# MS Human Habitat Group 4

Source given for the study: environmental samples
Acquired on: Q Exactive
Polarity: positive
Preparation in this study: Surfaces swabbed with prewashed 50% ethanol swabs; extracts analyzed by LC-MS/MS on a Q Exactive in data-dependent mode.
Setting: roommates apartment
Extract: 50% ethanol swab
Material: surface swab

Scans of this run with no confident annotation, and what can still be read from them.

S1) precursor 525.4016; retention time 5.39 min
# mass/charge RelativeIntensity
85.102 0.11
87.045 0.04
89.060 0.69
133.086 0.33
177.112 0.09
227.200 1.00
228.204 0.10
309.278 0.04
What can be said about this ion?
C27H57O9+; most likely C27H56O9 as [M+H]+. No structure assigned.
Peak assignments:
m/z 85.102 C6H13+
m/z 87.045 C4H7O2+
m/z 89.060 C4H9O2+
m/z 227.200 C14H27O2+
Possible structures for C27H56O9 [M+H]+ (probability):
CCCCCCCCCCCOCCOCCOCCOCCOCCOCCOCCOCCO 28%
not listed 72%

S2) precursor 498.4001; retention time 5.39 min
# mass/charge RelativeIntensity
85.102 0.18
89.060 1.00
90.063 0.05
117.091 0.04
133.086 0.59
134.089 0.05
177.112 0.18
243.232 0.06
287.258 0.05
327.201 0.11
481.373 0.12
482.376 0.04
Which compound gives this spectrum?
Tentatively CCCCCCCCCCCOCCOCCOCCOCCOCCOCCOCCO or a related isomer (C25H52O8, [M+NH4]+). Class: Organooxygen compounds.
Peak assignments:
m/z 85.102 C6H13+
m/z 89.060 C4H9O2+
m/z 117.091 C6H13O2+
m/z 243.232 C15H31O2+
m/z 327.201 C14H31O8+
m/z 481.373 C25H53O8+ loss of NH3
Possible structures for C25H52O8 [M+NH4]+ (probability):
CCCCCCCCCCCOCCOCCOCCOCCOCCOCCOCCO 56%
not listed 44%

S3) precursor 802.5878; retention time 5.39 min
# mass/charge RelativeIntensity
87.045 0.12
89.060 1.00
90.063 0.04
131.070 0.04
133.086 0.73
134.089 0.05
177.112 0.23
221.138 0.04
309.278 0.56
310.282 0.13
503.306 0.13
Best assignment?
Ion formula probably C40H84NO14+. Another ion of the same compound would help confirm this.
Peak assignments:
m/z 87.045 C4H7O2+
m/z 89.060 C4H9O2+
m/z 131.070 C6H11O3+
m/z 221.138 C10H21O5+
m/z 309.278 C20H37O2+
m/z 503.306 C22H47O12+
